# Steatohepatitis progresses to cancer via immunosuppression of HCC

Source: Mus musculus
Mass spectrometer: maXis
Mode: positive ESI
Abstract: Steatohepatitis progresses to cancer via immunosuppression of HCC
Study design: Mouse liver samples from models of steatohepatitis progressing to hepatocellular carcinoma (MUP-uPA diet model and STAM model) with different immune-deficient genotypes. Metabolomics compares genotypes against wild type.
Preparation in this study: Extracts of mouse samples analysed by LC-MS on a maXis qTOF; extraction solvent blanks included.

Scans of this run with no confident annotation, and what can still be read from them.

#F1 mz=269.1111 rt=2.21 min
84.083 15
134.096 52 C9H12N+
153.069 12
159.088 17
162.055 16 C9H8NO2+
170.997 11
172.045 15
178.086 64 C10H12NO2+
205.095 80 C11H13N2O2+
223.104 17
225.118 16
226.049 14
241.139 13
269.112 100 C12H17N2O5+ (precursor)
Call: Tentative composition C12H17N2O5+. A better scan would help confirm this.

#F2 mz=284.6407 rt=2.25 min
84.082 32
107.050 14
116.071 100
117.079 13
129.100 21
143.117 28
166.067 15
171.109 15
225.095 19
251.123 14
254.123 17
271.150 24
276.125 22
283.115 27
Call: No confident match or formula.

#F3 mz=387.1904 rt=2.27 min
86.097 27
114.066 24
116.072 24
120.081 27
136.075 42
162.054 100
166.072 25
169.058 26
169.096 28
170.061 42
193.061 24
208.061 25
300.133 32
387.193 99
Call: By mass alone: 120.081 C8H10N+, 86.097 C5H12N+. Often a marker: 120.081 (phenylalanine immonium), 86.097 (leucine or isoleucine immonium); isomers are possible.

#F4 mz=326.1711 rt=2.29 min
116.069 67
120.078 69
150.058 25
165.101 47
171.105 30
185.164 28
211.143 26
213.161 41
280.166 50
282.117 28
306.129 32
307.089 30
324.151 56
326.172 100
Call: Tentative formulas, best first: C15H24N3O5+, score 0.11. Neutral losses: CH2O2 to 280.166. By mass alone: 116.069 C5H10NO2+.

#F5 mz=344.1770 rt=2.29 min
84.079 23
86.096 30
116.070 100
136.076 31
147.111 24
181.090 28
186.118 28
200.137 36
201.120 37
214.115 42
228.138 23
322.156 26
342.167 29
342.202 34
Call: Tentative composition C15H26N3O6+. A better scan would help confirm this.

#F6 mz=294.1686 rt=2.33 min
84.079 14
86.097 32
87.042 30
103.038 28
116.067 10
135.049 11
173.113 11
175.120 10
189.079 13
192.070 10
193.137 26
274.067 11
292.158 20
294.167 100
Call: By mass alone: 103.038 C4H7O3+, 86.097 C5H12N+, 84.079 C5H10N+. Often a marker: 86.097 (leucine or isoleucine immonium), 84.079 (lysine or pipecolate immonium); isomers are possible.

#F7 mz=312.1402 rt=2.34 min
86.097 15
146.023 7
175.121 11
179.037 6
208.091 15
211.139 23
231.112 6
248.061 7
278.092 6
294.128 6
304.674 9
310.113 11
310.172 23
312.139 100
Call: Neutral losses: H2O to 294.128. By mass alone: 86.097 C5H12N+. Often a marker: 86.097 (leucine or isoleucine immonium); isomers are possible.

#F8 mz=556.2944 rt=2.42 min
191.070 35 C11H11O3+
213.121 100
227.094 14
229.074 10 C16H9N2+
326.121 12 C15H20NO7+
344.174 19 C10H26N5O8+
393.158 10 C14H25N4O9+
393.246 11
439.185 15
506.202 10
553.246 14
553.285 21
553.760 10
554.297 15
Call: Ion C25H42N5O9+, likely [M+H]+ of C25H41N5O9; structure open. A better scan would help confirm this.
Possible structures for C25H41N5O9 [M+H]+ (probability): CC(=O)NC(C(=O)NC(C(=O)NC(C(=O)N1CCCC1C(=O)N1CCCC1C(=O)O)C(C)C)C(C)O)C(C)O (in silico) (17%); other (83%)

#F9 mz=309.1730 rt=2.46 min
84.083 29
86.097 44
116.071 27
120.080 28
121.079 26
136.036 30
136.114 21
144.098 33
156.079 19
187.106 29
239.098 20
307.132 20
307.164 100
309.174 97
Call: By mass alone: 120.080 C8H10N+, 86.097 C5H12N+. Often a marker: 120.080 (phenylalanine immonium), 86.097 (leucine or isoleucine immonium); isomers are possible.

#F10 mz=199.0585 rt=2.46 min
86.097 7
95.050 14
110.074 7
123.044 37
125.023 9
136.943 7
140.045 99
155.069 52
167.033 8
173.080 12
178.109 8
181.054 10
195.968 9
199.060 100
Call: Neutral losses: CO2 to 155.069. By mass alone: 95.050 C6H7O+.

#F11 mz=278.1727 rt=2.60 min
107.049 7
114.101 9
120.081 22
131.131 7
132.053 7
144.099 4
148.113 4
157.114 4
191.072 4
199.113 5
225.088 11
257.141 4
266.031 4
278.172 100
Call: By mass alone: 120.081 C8H10N+, 114.101 C5H12N3+. Often a marker: 120.081 (phenylalanine immonium); isomers are possible.

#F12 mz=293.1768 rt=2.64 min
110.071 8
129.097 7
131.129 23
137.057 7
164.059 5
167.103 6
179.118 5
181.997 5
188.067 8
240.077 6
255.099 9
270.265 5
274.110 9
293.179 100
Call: By mass alone: 131.129 C5H15N4+.

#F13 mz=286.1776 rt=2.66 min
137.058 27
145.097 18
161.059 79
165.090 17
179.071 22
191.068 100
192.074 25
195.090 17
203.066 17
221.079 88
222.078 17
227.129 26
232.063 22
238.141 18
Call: No annotation.

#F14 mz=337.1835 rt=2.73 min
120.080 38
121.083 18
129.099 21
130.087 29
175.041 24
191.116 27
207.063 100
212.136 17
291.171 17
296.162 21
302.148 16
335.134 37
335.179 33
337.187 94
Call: Ion formula C16H25N4O4+; adduct and structure open. A better scan would help confirm this.

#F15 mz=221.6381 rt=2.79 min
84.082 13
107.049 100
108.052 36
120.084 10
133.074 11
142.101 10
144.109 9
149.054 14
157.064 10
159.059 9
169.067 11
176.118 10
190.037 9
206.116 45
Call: Unknown.

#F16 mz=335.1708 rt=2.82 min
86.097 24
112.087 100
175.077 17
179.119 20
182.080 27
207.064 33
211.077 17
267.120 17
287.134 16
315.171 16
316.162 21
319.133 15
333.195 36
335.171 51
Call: By mass alone: 86.097 C5H12N+. Often a marker: 86.097 (leucine or isoleucine immonium); isomers are possible.

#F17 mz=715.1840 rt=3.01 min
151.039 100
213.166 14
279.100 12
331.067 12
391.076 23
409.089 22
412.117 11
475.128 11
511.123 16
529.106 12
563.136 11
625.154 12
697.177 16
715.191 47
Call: Neutral losses: H2O to 697.177, C12H20O10 to 391.076.

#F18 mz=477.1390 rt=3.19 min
187.145 20 C14H19+
215.135 19
263.139 38
297.068 15
327.086 100 C18H15O6+
328.091 16
357.095 55 C19H17O7+
381.097 39 C21H17O7+
382.097 19
411.103 27 C22H19O8+
412.116 15
441.114 38 C23H21O9+
459.124 90 C23H23O10+
477.139 40 C23H25O11+ (precursor)
Call: Likely COc1cc(-c2cc(=O)c3c(O)c(C4OC(CO)C(O)C(O)C4O)c(OC)cc3o2)ccc1O or a close isomer (C23H24O11, [M+H]+).

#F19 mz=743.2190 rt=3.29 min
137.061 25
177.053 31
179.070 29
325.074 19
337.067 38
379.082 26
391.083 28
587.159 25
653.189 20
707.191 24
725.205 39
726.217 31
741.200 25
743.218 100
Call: Tentative formulas, best first: C36H39O17+, score 0.65. Top candidate: [M+H]+ of C36H38O17. If C36H39O17+: main product ions: 725.205 C36H37O16+, 707.191 C36H35O15+, 653.189 C33H33O14+, 587.159 C25H31O16+, 391.083 C15H19O12+, 337.067 C19H13O6+, 325.074 C11H17O11+, 179.070 C10H11O3+, 177.053 C10H9O3+. Neutral losses: H2O to 725.205.

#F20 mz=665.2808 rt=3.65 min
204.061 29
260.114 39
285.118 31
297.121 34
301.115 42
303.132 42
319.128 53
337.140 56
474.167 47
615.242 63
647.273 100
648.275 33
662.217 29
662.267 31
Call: Tentative formulas, best first: C39H41N2O8+, score 0.12; C37H42N2NaO8+, score 0.10. Neutral losses: H2O to 647.273.

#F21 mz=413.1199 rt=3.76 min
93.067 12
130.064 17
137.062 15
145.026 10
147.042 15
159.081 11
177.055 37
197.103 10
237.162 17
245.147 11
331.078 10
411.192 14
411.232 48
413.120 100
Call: Ion formula C20H22NaO8+; adduct and structure open. This ion alone may not settle the call.

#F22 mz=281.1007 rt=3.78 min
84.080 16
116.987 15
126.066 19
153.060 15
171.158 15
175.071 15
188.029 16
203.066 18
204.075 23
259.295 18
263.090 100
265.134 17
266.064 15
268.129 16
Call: Neutral losses: H2O to 263.090. By mass alone: 84.080 C5H10N+. Often a marker: 84.080 (lysine or pipecolate immonium); isomers are possible.

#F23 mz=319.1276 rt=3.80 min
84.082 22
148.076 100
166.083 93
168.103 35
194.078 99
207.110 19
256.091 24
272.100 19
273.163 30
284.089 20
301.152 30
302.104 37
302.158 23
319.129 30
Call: Neutral losses: H2O + NH3 to 284.089.

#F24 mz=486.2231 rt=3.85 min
110.071 19 C5H8N3+
120.079 11
130.067 12 C6H12NS+
138.089 20
152.066 11 C3H10N3O4+
156.075 23 C6H10N3O2+
182.077 13 C4H12N3O5+
345.151 29 C20H25O3S+
349.137 46 C17H21N2O6+
462.755 11
483.210 18
484.203 11
484.302 100
486.217 20
Call: Tentative composition C22H36N3O7S+. This ion alone may not settle the call.

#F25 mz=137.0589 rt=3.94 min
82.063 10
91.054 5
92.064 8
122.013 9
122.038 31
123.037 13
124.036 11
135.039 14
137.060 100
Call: Tentative composition C8H9O2+.

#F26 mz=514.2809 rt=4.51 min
209.127 11
227.147 11
270.055 15
315.052 22 C13H15O7S+
331.079 100
335.236 18
425.212 10 C26H33O3S+
460.253 34 C26H38NO4S+
478.263 44 C26H40NO5S+
479.269 25
496.268 26 C26H42NO6S+
498.276 12
511.284 19
514.279 28 C26H44NO7S+ (precursor)
Call: Tentative composition C26H44NO7S+. Likely class: Steroids and steroid derivatives.
Possible structures for C26H43NO7S [M+H]+ (probability): 7-oxo-taurodeoxycholate, CC(CCC(=O)NCCS(=O)(=O)O)C1CCC2C3C(=O)CC4CC(O)CCC4(C)C3CC(O)C12C (21%); other (79%)

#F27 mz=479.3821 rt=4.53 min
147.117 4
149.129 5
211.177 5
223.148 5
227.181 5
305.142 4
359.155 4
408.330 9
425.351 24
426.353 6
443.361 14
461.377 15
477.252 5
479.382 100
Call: [M+H]+ of C28H50N2O4; a weak lead is Putrescine-CA, CC(CCC(=O)NCCCCN)C1CCC2C3C(O)CC4CC(O)CCC4(C)C3CC(O)C12C or something close to it.

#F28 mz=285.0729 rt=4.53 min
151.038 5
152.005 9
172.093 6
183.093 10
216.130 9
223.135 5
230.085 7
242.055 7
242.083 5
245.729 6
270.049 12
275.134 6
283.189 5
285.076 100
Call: Tentative composition C16H13O5+. A better scan would help confirm this.

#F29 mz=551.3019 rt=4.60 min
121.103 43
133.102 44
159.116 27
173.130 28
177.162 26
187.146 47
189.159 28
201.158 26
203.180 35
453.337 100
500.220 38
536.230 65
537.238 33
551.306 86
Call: Tentative composition C30H44N2NaO6+. This ion alone may not settle the call.
